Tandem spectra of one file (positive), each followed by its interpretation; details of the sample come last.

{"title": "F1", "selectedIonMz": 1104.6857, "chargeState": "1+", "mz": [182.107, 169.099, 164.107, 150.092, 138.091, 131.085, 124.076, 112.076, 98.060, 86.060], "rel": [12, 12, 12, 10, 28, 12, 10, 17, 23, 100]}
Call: By mass alone: 150.092 C9H12NO+, 138.091 C8H12NO+, 131.085 C10H11+, 124.076 C7H10NO+, 112.076 C6H10NO+, 98.060 C5H8NO+, 86.060 C4H8NO+. RT = 0.5 min

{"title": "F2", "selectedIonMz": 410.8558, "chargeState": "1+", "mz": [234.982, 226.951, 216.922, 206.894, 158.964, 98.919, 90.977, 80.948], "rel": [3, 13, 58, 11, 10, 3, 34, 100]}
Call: Reads as inorganic or metal-containing ion. Estimated probability 0.80. RT = 0.6 min

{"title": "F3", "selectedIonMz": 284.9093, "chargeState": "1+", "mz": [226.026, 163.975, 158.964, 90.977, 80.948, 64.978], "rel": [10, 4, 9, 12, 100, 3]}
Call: Reads as inorganic or metal-containing ion. Estimated probability 0.80. RT = 0.6 min

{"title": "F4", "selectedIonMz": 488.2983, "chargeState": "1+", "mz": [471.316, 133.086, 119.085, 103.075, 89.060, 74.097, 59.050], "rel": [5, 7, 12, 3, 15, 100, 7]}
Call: Ranked ion formulas (unconfirmed): C28H42NO6+, score 0.67. If C28H42NO6+: assigned ions: 119.085 C9H11+, 74.097 C4H12N+, 59.050 C3H7O+. RT = 0.7 min

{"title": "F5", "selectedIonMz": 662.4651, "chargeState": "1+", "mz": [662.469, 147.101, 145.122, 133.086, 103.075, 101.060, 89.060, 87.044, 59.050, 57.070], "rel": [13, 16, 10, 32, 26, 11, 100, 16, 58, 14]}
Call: Best ion formula, uncertain: C31H68NO13+. Likely class: Organooxygen compounds. Estimated probability 0.81. RT = 0.7 min.
Peak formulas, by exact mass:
57.070 C4H9+
59.050 C3H7O+
87.044 C4H7O2+
89.060 C4H9O2+
101.060 C5H9O2+
103.075 C5H11O2+
133.086 C6H13O3+
145.122 C8H17O2+
147.101 C7H15O3+
662.469 C31H68NO13+ precursor
Chance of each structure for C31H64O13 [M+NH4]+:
CCCCCCOCCOCCOCCOCCOCCOCCOCCOCCOCCOCCOCCOCCOC, p=0.49
something else, p=0.51

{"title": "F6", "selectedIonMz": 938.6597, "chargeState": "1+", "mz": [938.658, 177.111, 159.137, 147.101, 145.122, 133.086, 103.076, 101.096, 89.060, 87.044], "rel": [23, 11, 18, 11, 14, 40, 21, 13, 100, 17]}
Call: Best ion formula, uncertain: C45H96NO18+. Estimated probability 0.56. RT = 0.8 min.
Peak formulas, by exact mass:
87.044 C4H7O2+
89.060 C4H9O2+
101.096 C6H13O+
103.076 C5H11O2+
133.086 C6H13O3+
145.122 C8H17O2+
147.101 C7H15O3+
159.137 C9H19O2+
177.111 C8H17O4+
938.658 C45H96NO18+ precursor

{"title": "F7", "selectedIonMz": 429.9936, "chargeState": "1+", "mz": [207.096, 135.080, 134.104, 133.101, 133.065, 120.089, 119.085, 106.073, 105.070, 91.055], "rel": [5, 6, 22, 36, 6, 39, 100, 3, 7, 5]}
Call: By mass alone: 135.080 C9H11O+, 133.101 C10H13+, 119.085 C9H11+, 105.070 C8H9+, 91.055 C7H7+. Ranked ion formulas (unconfirmed): C19H14BrClN3O2+, score 0.49. RT = 0.8 min

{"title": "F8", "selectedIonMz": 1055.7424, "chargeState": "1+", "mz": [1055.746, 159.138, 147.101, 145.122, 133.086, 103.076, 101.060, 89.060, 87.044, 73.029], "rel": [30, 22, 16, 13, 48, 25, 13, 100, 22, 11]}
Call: By mass alone: 103.076 C5H11O2+, 101.060 C5H9O2+, 89.060 C4H9O2+, 87.044 C4H7O2+, 73.029 C3H5O2+. Possible markers: 89.060 (polyethylene glycol unit). RT = 0.8 min

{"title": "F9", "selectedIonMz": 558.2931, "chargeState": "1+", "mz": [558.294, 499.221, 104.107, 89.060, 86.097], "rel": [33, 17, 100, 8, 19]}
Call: A weak lead: LPC 18:2, C26H50NO7P, [M+K]+. Estimated probability 0.58. RT = 1.3 min.
Peak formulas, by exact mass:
86.097 C5H12N+
104.107 C5H14NO+
499.221 C23H41KO7P+
558.294 C26H50KNO7P+ precursor

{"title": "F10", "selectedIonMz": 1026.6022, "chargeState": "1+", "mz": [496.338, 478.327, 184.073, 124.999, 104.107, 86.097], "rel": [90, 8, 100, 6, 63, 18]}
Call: By mass alone: 104.107 C5H14NO+, 86.097 C5H12N+. Possible markers: 104.107 (choline). RT = 1.4 min

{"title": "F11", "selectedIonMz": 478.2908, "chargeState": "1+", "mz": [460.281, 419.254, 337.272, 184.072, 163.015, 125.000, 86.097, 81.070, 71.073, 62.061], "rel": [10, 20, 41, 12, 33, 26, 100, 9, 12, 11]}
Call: Best ion formula, uncertain: C23H45NO7P+. Likely class: Glycerophospholipids. Estimated probability 0.77. RT = 1.4 min.
Peak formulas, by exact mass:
62.061 C2H8NO+
81.070 C6H9+
86.097 C5H12N+
125.000 C2H6O4P+
163.015 C5H8O4P+
184.072 C9H12O4+•

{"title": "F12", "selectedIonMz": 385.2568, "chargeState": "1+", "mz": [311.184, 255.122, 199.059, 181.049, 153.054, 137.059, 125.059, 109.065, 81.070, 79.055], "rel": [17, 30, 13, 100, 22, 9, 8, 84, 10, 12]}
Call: Likely formula C21H36O6 ([M+H]+, ion C21H37O6+). This scan alone may not settle the call. Estimated probability 0.89. RT = 1.4 min.
Peak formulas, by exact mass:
79.055 C6H7+
81.070 C6H9+
109.065 C7H9O+
125.059 C7H9O2+
137.059 C8H9O2+
153.054 C8H9O3+
181.049 C9H9O4+
199.059 C9H11O5+
311.184 C17H27O5+
Chance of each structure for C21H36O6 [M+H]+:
tributyl cyclohexane-1,2,3-tricarboxylate, CCCCOC(=O)C1CCCC(C(=O)OCCCC)C1C(=O)OCCCC, p=0.20
tributyl cyclohexane-1,2,4-tricarboxylate, CCCCOC(=O)C1CCC(C(=O)OCCCC)C(C(=O)OCCCC)C1, p=0.13
tris(2-methylpropyl) cyclohexane-1,2,3-tricarboxylate, CC(C)COC(=O)C1CCCC(C(=O)OCC(C)C)C1C(=O)OCC(C)C, p=0.08
tributyl cyclohexane-1,3,5-tricarboxylate, CCCCOC(=O)C1CC(C(=O)OCCCC)CC(C(=O)OCCCC)C1, p=0.06
tris(2-methylpropyl) cyclohexane-1,2,4-tricarboxylate, CC(C)COC(=O)C1CCC(C(=O)OCC(C)C)C(C(=O)OCC(C)C)C1, p=0.05
something else, p=0.48

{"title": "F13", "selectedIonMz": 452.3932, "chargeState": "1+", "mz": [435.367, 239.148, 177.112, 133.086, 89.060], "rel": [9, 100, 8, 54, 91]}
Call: Likely CCCCCCCCCCCCCCOCCOCCOCCOCCOCCO or a close isomer (C24H50O6, [M+NH4]+). Likely class: Organooxygen compounds. Estimated probability 0.75. RT = 2.3 min.
Peak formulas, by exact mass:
239.148 C10H23O6+
435.367 C24H51O6+
Chance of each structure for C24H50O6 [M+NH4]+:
CCCCCCCCCCCCCCOCCOCCOCCOCCOCCO, p=0.75
something else, p=0.25

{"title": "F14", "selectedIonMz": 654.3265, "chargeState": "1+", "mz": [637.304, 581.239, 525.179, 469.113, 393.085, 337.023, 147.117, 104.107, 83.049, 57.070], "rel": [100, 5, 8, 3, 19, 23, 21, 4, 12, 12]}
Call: [M+NH4]+ of C33H50O8P2; best candidate, uncertain: CC(C)(C)c1ccc(OP2(=O)OCC3(CO2)COP(=O)(Oc2ccc(C(C)(C)C)cc2C(C)(C)C)OC3)c(C(C)(C)C)c1. Estimated probability 0.61. RT = 2.4 min.
Peak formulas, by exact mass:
57.070 C4H9+
83.049 C5H7O+
147.117 C11H15+
337.023 C11H15O8P2+
393.085 C15H23O8P2+
525.179 C25H35O8P2+
637.304 C33H51O8P2+
Chance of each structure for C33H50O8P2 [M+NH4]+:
CC(C)(C)c1ccc(OP2(=O)OCC3(CO2)COP(=O)(Oc2ccc(C(C)(C)C)cc2C(C)(C)C)OC3)c(C(C)(C)C)c1, p=0.61
something else, p=0.39

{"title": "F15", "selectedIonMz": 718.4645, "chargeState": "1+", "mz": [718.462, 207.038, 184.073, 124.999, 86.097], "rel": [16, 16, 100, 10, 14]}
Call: By mass alone: 86.097 C5H12N+. Ranked ion formulas (unconfirmed): C37H69NO10P+, score 0.27. RT = 3.1 min

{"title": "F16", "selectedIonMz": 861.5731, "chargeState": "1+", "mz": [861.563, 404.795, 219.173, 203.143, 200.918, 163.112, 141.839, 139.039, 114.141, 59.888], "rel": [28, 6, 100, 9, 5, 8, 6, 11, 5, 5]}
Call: By mass alone: 163.112 C11H15O+, 139.039 C7H7O3+. RT = 3.3 min

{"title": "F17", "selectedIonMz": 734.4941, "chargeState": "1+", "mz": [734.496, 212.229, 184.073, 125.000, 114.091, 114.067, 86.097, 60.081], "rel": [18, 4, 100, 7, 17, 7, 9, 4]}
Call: Probably PS 32:1, C38H72NO10P, as [M+H]+. Estimated probability 0.88. RT = 3.4 min.
Peak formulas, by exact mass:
86.097 C5H12N+
114.091 C6H12NO+
125.000 C2H6O4P+
184.073 C5H15NO4P+
734.496 C38H73NO10P+ precursor

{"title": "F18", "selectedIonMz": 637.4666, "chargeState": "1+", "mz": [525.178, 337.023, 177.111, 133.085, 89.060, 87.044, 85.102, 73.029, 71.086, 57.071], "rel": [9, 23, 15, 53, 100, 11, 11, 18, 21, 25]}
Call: By mass alone: 89.060 C4H9O2+, 87.044 C4H7O2+, 85.102 C6H13+, 73.029 C3H5O2+, 71.086 C5H11+. Possible markers: 89.060 (polyethylene glycol unit). RT = 3.6 min

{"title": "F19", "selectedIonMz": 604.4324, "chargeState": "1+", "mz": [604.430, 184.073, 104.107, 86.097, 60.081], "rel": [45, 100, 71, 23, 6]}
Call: A weak lead: LPC 24:2, C32H62NO7P, [M+H]+. Estimated probability 0.63. RT = 3.8 min.
Peak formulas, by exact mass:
60.081 C3H10N+
86.097 C5H12N+
104.107 C5H14NO+
184.073 C5H15NO4P+
604.430 C32H63NO7P+ precursor

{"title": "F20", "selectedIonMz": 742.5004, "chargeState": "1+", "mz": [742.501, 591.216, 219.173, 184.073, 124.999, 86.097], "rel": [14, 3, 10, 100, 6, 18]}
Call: A weak lead: PC 32:4;O, C40H72NO9P, [M+H]+. Estimated probability 0.67. RT = 3.9 min.
Peak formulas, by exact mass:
86.097 C5H12N+
124.999 C2H6O4P+
184.073 C5H15NO4P+
742.501 C40H73NO9P+ precursor

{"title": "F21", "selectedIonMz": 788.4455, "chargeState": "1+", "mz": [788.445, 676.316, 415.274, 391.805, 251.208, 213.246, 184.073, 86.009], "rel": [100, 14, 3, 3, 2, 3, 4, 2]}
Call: Best ion formula, uncertain: C44H59N7NaO5+. RT = 4.0 min

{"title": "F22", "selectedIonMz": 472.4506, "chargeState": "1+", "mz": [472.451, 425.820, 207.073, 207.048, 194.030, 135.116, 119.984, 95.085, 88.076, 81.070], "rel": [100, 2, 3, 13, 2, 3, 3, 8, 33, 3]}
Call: By mass alone: 135.116 C10H15+, 95.085 C7H11+, 88.076 C4H10NO+, 81.070 C6H9+. RT = 4.8 min

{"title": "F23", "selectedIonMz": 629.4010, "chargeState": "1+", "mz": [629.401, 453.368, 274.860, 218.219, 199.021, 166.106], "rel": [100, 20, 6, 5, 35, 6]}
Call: Best ion formula, uncertain: C35H58NaO8+. RT = 5.1 min

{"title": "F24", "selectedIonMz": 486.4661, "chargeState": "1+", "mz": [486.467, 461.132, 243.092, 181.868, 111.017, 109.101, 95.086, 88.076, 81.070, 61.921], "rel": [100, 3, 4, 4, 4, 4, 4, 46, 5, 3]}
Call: Ranked ion formulas (unconfirmed): C33H60NO+, score 0.70. Top candidate: [M+H]+ of C33H59NO. If C33H60NO+: main product ions: 109.101 C8H13+, 95.086 C7H11+, 88.076 C4H10NO+, 81.070 C6H9+. RT = 5.3 min

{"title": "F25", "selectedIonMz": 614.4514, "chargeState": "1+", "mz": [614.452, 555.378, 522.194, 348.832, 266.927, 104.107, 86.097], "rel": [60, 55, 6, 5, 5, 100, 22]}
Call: A weak lead: LPC O-24:1, C32H66NO6P, [M+Na]+. Estimated probability 0.60. RT = 6.0 min.
Peak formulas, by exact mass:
86.097 C5H12N+
104.107 C5H14NO+
555.378 C29H57NaO6P+
614.452 C32H66NNaO6P+ precursor

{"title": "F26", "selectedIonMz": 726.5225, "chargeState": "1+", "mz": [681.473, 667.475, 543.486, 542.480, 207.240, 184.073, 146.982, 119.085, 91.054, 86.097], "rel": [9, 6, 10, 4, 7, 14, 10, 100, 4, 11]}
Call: By mass alone: 119.085 C9H11+, 86.097 C5H12N+. RT = 8.3 min

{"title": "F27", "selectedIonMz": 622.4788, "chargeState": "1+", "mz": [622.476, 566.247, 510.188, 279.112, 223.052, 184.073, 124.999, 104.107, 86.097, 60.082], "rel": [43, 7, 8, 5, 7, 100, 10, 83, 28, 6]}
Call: The ion is C33H69NO7P+. Likely class: Glycerophospholipids. Estimated probability 0.93. RT = 8.4 min.
Peak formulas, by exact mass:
60.082 C3H10N+
86.097 C5H12N+
104.107 C5H14NO+
124.999 C2H6O4P+
184.073 C5H15NO4P+
223.052 C11H12O3P+
622.476 C33H69NO7P+ precursor

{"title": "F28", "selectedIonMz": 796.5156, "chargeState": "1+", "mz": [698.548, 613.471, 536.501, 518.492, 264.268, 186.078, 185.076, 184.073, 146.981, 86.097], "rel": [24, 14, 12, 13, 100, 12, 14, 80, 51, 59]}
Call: By mass alone: 86.097 C5H12N+. RT = 8.7 min

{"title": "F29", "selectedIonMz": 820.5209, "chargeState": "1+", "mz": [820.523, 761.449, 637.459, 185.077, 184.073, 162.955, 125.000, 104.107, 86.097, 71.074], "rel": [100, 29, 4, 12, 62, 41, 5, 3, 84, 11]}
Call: Precursor loses C3H9N to 761.449. By mass alone: 86.097 C5H12N+. RT = 9.0 min

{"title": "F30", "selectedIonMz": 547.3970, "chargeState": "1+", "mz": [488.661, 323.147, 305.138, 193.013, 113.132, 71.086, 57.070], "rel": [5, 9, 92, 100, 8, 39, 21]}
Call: Likely formula C33H54O6 ([M+H]+, ion C33H55O6+). Likely class: Benzene and substituted derivatives. Estimated probability 1.00. RT = 9.3 min.
Peak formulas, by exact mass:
57.070 C4H9+
71.086 C5H11+
113.132 C8H17+
193.013 C9H5O5+
305.138 C17H21O5+
Chance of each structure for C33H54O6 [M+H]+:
Tris(2-ethylhexyl)trimellitate, CCCCC(CC)COC(=O)c1ccc(C(=O)OCC(CC)CCCC)c(C(=O)OCC(CC)CCCC)c1, p=0.30
tris(6-methylheptyl) benzene-1,2,4-tricarboxylate, CC(C)CCCCCOC(=O)c1ccc(C(=O)OCCCCCC(C)C)c(C(=O)OCCCCCC(C)C)c1, p=0.12
trioctyl benzene-1,2,4-tricarboxylate, CCCCCCCCOC(=O)c1ccc(C(=O)OCCCCCCCC)c(C(=O)OCCCCCCCC)c1, p=0.11
tris(2-ethylhexyl) benzene-1,2,3-tricarboxylate, CCCCC(CC)COC(=O)c1cccc(C(=O)OCC(CC)CCCC)c1C(=O)OCC(CC)CCCC, p=0.04
tris(6-methylheptyl) benzene-1,2,3-tricarboxylate, CC(C)CCCCCOC(=O)c1cccc(C(=O)OCCCCCC(C)C)c1C(=O)OCCCCCC(C)C, p=0.04
something else, p=0.39

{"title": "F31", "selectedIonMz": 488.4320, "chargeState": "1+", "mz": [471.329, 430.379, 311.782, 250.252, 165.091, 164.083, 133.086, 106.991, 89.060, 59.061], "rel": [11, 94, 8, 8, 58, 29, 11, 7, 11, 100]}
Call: By mass alone: 133.086 C6H13O3+, 89.060 C4H9O2+, 59.061 C2H7N2+. RT = 9.3 min

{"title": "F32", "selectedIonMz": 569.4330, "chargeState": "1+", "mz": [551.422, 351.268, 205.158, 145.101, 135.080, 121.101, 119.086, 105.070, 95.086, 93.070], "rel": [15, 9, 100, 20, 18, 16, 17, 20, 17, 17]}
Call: Ranked ion formulas (unconfirmed): C40H57O2+, score 0.88. If C40H57O2+: fragments: 351.268 C25H35O+, 205.158 C14H21O+, 145.101 C11H13+, 135.080 C9H11O+, 121.101 C9H13+, 119.086 C9H11+, 105.070 C8H9+, 95.086 C7H11+, 93.070 C7H9+. RT = 9.3 min

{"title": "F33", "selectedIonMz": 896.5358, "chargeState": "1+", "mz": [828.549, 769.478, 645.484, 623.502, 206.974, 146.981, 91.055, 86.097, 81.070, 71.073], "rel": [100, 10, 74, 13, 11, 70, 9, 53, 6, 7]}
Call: By mass alone: 91.055 C7H7+, 86.097 C5H12N+, 81.070 C6H9+. Possible markers: 86.097 (leucine or isoleucine immonium). RT = 9.6 min

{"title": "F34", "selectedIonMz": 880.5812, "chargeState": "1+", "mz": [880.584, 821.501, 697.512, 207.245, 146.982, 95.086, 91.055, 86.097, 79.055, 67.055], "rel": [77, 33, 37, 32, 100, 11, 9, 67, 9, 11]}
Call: Probably PC 42:8, C50H84NO8P, as [M+Na]+. Estimated probability 0.74. RT = 9.9 min.
Peak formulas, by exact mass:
67.055 C5H7+
79.055 C6H7+
86.097 C5H12N+
91.055 C7H7+
95.086 C7H11+
146.982 C2H5NaO4P+
880.584 C50H84NNaO8P+ precursor

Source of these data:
Organism: Homo sapiens
Instrument: Q-Exactive HF
Treatment: after mindfulness training
Time: after training
Project: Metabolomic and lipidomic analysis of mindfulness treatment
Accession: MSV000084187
